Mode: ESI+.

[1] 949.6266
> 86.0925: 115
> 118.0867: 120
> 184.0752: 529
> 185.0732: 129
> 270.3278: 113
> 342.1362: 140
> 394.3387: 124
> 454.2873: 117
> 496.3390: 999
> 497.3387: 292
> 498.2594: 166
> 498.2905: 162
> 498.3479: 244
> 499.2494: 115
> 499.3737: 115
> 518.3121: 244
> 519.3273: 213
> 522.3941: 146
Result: Small ions: 118.0867 C5H12NO2+. Retention time: 6.7 min.

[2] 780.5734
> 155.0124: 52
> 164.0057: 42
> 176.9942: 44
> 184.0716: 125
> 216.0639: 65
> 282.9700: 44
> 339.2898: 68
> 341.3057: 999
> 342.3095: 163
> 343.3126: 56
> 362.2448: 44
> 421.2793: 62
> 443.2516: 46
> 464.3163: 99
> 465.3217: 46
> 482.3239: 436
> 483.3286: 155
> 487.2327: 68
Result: Tentative composition C41H83NO10P+. Retention time: 7.2 min.
Annotated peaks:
482.3239 C23H49NO7P+
362.2448 C18H37NO4P+
341.3057 C21H41O3+
339.2898 C21H39O3+
184.0716 C9H12O4+•
176.9942 C5H6O5P+

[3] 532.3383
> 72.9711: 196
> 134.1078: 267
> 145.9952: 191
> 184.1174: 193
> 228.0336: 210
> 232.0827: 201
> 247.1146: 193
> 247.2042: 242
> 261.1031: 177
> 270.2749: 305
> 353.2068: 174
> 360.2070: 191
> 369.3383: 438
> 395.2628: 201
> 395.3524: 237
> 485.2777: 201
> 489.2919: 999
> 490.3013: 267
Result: A weak lead: LPE 20:0, C25H52NO7P, [M+Na]+. This ion alone may not settle the call. Retention time: 8.2 min.
Annotated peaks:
489.2919 C23H47NaO7P+ loss of C2H5N
369.3383 C23H45O3+
353.2068 C16H34O6P+
134.1078 C10H14+•

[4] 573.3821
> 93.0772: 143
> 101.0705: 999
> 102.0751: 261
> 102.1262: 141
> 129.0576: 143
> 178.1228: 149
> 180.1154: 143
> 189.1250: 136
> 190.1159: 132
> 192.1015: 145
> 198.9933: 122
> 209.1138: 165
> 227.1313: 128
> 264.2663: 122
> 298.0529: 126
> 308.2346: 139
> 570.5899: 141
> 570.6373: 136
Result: Small ions: 101.0705 C4H9N2O+. Retention time: 9.9 min.

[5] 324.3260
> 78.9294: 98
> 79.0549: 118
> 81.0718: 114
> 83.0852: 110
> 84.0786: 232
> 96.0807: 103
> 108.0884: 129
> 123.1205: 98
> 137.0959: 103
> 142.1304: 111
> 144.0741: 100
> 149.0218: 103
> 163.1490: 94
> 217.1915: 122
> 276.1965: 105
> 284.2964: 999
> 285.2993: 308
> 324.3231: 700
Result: Small ions: 96.0807 C6H10N+, 83.0852 C6H11+, 79.0549 C6H7+. Retention time: 10.0 min.

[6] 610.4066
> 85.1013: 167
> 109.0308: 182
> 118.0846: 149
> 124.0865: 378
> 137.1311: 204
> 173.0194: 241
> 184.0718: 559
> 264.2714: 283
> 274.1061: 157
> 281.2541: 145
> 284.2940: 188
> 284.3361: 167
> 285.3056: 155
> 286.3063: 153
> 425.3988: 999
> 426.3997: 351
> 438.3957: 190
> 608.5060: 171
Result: Tentative composition C30H61NO9P+. Retention time: 10.1 min.

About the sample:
Organism listed for the study: Pseudomonas aeruginosa group
Acquired on: maXis
Study design: Sputum samples from people with cystic fibrosis, healthy controls and a control group were grown in artificial media mimicking the CF lung at different pH values. The design tests how medium pH affects the metabolome of the resulting cultures. Raw sputum samples are also included.
This injection: material: sputum culture in artificial CF medium; health: cystic fibrosis; setting: pH 8
Dataset: WinCF pH Experiments
Keywords: cystic fibrosis
